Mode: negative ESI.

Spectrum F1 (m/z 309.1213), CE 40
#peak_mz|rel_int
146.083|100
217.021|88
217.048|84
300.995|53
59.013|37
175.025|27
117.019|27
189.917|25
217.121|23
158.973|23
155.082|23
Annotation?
Unassigned. The spectrum may be mixed. Retention 2.8 min.

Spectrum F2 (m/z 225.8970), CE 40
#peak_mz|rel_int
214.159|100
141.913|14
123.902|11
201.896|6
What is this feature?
Reads as inorganic or metal-containing ion. A better scan would help confirm this. Retention 3.0 min.

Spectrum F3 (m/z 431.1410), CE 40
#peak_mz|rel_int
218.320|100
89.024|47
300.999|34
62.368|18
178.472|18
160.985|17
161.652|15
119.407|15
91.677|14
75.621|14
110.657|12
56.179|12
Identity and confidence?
Ion formula probably C15H27O14-. A better scan would help confirm this. Much of the strong signal is not assigned to this ion. The spectrum may be mixed. Retention 2.9 min.

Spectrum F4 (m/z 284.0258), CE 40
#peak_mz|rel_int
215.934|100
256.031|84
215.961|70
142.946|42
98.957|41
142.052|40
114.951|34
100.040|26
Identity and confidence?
Reads as inorganic or metal-containing ion. Retention 2.7 min.

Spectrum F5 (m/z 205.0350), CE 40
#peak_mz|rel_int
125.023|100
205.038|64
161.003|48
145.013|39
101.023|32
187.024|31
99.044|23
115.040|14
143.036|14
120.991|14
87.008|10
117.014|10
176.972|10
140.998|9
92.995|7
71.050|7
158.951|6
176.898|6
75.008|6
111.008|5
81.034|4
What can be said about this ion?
Losses from the precursor: H2O to 187.024, C2H4O2 to 145.013. Retention 2.8 min.

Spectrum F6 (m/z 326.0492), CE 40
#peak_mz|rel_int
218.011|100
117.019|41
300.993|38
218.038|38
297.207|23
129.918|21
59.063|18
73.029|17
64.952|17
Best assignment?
Unknown. The spectrum may be mixed. Retention 2.7 min.

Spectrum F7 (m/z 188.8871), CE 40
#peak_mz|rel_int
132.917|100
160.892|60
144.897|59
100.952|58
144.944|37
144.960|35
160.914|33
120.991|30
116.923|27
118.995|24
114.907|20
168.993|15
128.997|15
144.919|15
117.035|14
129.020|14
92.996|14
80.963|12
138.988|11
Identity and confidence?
Reads as inorganic or metal-containing ion. The spectrum may be mixed. Retention 2.8 min.

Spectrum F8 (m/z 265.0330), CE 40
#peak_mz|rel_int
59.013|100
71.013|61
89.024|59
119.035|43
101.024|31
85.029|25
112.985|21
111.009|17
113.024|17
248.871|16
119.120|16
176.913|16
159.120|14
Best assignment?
No confident match or formula. The spectrum may be mixed. Retention 3.0 min.

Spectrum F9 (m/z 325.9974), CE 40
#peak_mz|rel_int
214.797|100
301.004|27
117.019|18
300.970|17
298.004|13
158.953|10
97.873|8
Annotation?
Reads as inorganic or metal-containing ion. The spectrum may be mixed. Retention 2.8 min.

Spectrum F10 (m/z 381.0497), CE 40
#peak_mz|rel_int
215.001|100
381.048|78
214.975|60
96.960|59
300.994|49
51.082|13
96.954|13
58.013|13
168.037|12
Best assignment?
Reads as inorganic or metal-containing ion. A better scan would help confirm this. Retention 2.9 min.

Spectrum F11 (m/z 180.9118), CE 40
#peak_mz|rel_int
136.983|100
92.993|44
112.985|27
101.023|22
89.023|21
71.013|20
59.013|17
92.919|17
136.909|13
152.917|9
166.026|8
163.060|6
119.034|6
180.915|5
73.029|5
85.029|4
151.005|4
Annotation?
Unknown. The spectrum may be mixed. Retention 3.0 min.

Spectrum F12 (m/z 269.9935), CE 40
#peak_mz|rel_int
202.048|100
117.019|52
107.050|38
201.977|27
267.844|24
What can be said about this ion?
No confident match or formula. The spectrum may be mixed. Retention 2.8 min.

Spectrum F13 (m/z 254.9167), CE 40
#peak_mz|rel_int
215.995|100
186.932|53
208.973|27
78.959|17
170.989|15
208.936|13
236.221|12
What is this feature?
Reads as inorganic or metal-containing ion. A better scan would help confirm this. The spectrum may be mixed. Retention 3.0 min.

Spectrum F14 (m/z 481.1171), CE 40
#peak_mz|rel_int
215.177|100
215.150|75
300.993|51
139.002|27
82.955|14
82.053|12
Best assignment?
Ion formula probably C16H26NaO15-. This ion alone may not settle the call. Much of the strong signal is not assigned to this ion. Retention 2.8 min.

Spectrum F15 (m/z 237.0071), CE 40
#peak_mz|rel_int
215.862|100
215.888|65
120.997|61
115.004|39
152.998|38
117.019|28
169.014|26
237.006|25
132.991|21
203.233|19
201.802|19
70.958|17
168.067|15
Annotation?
Ion formula C7H9O7S-; adduct and structure open. A better scan would help confirm this. Much of the strong signal is not assigned to this ion. The spectrum may be mixed. Retention 3.0 min.

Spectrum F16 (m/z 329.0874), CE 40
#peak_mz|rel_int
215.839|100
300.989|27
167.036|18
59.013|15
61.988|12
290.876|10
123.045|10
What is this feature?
No confident match or formula. Retention 2.9 min.

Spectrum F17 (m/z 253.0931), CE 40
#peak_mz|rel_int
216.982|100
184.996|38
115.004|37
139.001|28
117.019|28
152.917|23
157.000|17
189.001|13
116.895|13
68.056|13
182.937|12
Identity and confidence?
Ion formula probably C9H17O8-. Much of the strong signal is not assigned to this ion. The spectrum may be mixed. Retention 2.7 min.

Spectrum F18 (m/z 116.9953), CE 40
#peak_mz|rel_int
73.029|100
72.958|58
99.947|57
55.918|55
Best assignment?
Reads as inorganic or metal-containing ion. The spectrum may be mixed. Retention 2.8 min.

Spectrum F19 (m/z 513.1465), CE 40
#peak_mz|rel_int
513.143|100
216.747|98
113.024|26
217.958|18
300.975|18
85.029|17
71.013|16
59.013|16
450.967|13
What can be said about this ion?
Ion formula probably C19H29O16-. A better scan would help confirm this. Retention 2.8 min.

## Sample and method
Sample origin: Triticum aestivum
Instrument: Thermo Q Exactive HF-X Orbitrap
Study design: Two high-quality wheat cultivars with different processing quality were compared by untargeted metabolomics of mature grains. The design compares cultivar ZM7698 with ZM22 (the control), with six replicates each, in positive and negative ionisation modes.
Sample metadata: strain: Zhoumai 22; extract: 80% methanol; method: negative polarity, C18; material: grain; sample source: wheat grains
Study: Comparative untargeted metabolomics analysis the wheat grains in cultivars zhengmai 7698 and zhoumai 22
